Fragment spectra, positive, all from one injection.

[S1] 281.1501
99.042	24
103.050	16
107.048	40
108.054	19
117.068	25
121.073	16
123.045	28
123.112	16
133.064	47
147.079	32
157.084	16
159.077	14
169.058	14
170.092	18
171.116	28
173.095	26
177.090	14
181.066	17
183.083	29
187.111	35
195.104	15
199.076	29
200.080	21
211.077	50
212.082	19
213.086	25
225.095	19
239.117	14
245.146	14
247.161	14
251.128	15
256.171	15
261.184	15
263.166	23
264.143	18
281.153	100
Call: Tentative composition C19H21O2+. A better scan would help confirm this. RT = 4.5 min

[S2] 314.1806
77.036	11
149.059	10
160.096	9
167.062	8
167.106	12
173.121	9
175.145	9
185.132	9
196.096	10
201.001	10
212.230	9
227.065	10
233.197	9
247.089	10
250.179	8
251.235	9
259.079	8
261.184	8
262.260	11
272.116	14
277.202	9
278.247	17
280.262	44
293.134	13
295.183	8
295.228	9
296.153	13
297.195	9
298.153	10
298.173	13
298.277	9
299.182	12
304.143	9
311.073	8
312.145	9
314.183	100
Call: Tentative composition C12H28NO8+. This spectrum alone may not be enough to confirm it. RT = 4.8 min

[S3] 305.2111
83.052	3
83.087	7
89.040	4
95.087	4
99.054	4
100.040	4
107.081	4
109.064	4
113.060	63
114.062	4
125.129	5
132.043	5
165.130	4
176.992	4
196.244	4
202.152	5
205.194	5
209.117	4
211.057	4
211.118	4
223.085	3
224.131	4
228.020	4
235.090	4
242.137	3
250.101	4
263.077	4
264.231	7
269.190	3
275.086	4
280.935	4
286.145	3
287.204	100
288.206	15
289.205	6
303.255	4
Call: Tentative composition C19H29O3+. RT = 5.0 min.
Fragment ions: 287.204 = C19H27O2+ (H2O lost) | 205.194 = C15H25+ (C4H4O3 lost) | 113.060 = C6H9O2+ (C13H20O lost) | 95.087 = C7H11+ | 83.087 = C6H11+

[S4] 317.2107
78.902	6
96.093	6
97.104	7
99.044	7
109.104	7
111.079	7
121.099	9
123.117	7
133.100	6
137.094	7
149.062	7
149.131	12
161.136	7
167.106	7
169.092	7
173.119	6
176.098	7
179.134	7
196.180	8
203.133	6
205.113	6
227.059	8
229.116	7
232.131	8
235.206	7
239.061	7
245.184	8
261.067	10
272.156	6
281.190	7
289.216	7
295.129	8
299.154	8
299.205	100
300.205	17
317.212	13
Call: Tentative composition C20H29O3+. Some main peaks are unassigned, so the spectrum may be mixed. RT = 5.1 min

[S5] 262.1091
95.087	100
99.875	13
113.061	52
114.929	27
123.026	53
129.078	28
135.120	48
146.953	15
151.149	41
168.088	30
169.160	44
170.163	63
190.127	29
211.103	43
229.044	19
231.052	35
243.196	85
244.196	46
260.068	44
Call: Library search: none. No formula scored well. Low-mass fragments fit 95.087 C7H11+. RT = 5.3 min

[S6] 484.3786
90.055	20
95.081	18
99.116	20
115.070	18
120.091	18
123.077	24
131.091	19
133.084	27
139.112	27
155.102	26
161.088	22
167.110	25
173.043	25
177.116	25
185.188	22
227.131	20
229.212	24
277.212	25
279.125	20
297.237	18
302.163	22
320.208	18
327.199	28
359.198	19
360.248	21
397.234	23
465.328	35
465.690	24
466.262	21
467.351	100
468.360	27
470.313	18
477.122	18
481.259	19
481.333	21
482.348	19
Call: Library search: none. Ranked ion formulas (unconfirmed): C26H50N3O5+ (score 0.12, explains 57%). Mass differences fit NH3 to 467.351. Low-mass fragments fit 99.116 C7H15+, 90.055 C3H8NO2+. RT = 5.7 min

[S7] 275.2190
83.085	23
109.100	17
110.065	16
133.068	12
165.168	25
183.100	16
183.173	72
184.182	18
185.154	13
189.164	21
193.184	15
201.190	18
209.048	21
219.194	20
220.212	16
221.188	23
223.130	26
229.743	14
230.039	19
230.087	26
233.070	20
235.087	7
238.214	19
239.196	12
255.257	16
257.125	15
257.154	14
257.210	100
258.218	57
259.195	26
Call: A weak lead: MG 12:0, C15H30O4, [M+H]+. RT = 5.8 min.
Fragment ions: 257.210 = C15H29O3+ (H2O lost) | 221.188 = C15H25O+ (3 H2O lost) | 219.194 = C12H27O3+ (C3H4O lost) | 189.164 = C14H21+ (CH10O4 lost) | 185.154 = C11H21O2+ (C4H10O2 lost) | 183.173 = C12H23O+ (C3H8O3 lost) | 109.100 = C8H13+ (C7H18O4 lost) | 83.085 = C6H11+ (C9H20O4 lost)

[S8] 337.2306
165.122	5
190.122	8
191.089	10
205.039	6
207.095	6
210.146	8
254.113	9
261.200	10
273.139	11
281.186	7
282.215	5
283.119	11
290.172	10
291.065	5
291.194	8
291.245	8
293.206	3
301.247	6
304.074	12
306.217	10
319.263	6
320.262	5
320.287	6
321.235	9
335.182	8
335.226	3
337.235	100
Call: Tentative composition C18H34NaO4+. This ion alone may not settle the call. RT = 6.4 min

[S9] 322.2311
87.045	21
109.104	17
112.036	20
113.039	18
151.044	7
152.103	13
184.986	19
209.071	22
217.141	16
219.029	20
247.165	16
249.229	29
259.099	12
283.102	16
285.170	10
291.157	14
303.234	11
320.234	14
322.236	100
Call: Composition C17H33NNaO3+; not identified further. This ion alone may not settle the call. RT = 6.5 min

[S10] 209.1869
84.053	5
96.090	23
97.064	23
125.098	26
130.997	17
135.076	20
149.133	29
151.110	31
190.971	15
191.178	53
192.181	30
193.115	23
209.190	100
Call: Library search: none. No formula scored well. Mass differences fit H2O to 191.178. Low-mass fragments fit 149.133 C11H17+. RT = 6.5 min

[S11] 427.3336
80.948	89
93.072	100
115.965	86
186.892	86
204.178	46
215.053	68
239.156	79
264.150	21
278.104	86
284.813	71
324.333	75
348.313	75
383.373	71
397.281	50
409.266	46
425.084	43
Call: Tentative composition C23H48NaO5+. This ion alone may not settle the call. Some main peaks are unassigned, so the spectrum may be mixed. RT = 7.7 min

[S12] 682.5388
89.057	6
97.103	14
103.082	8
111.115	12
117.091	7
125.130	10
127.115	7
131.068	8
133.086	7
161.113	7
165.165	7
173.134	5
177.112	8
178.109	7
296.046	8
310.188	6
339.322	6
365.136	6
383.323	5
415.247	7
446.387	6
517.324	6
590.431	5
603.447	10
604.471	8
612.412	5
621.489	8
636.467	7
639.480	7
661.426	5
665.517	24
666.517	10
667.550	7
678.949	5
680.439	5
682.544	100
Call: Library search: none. No formula scored well. Mass differences fit NH3 to 665.517. Low-mass fragments fit 165.165 C12H21+, 111.115 C8H15+, 97.103 C7H13+. RT = 8.0 min

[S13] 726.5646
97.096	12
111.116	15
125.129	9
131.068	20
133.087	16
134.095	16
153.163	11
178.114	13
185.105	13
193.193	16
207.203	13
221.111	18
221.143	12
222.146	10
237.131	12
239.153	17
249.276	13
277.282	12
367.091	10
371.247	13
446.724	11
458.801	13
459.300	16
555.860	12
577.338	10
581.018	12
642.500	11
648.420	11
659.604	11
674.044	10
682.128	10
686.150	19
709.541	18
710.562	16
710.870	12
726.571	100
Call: Tentative composition C38H80NO11+. A better scan would help confirm this. RT = 8.0 min

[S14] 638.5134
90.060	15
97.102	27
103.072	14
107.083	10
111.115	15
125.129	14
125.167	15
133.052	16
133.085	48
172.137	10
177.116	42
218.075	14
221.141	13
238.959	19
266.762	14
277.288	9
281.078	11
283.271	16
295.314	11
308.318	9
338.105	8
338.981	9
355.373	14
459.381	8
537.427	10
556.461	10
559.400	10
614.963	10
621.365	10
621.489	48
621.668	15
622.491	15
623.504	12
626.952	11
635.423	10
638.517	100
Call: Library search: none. No formula scored well. Mass differences fit NH3 to 621.489. Low-mass fragments fit 111.115 C8H15+, 97.102 C7H13+. RT = 8.0 min

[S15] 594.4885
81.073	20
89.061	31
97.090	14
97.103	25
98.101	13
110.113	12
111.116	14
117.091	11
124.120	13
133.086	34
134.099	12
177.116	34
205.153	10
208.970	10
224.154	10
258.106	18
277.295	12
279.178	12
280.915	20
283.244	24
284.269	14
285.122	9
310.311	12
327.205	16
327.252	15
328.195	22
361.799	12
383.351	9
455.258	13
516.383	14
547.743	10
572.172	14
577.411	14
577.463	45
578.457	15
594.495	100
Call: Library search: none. Ranked ion formulas (unconfirmed): C32H68NO8+ (score 0.20, explains 69%). Mass differences fit NH3 to 577.463. Low-mass fragments fit 111.116 C8H15+, 97.103 C7H13+, 89.061 C4H9O2+. RT = 8.0 min

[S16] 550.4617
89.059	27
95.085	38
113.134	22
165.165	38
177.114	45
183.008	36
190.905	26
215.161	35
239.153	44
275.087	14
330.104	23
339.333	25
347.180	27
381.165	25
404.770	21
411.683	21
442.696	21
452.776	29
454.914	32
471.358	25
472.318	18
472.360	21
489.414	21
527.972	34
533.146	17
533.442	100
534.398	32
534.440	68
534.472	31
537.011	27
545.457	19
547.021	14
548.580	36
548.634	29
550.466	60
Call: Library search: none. No formula scored well. Low-mass fragments fit 165.165 C12H21+, 113.134 C8H17+, 89.059 C4H9O2+. RT = 8.1 min

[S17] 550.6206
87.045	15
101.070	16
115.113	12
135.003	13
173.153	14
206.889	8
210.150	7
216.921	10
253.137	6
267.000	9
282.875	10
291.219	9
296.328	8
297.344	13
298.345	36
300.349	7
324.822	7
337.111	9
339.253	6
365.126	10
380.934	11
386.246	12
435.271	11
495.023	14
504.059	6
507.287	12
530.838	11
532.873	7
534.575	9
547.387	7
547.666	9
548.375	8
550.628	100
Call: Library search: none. No formula scored well. Low-mass fragments fit 101.070 C4H9N2O+, 87.045 C4H7O2+. RT = 9.6 min

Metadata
Sample origin: Homo sapiens
Mass spectrometer: maXis
Time: Week 4
Clinical group: healthy
Method: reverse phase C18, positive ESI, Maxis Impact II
Material: skin swab, chest
Study: Lululemon clothes study
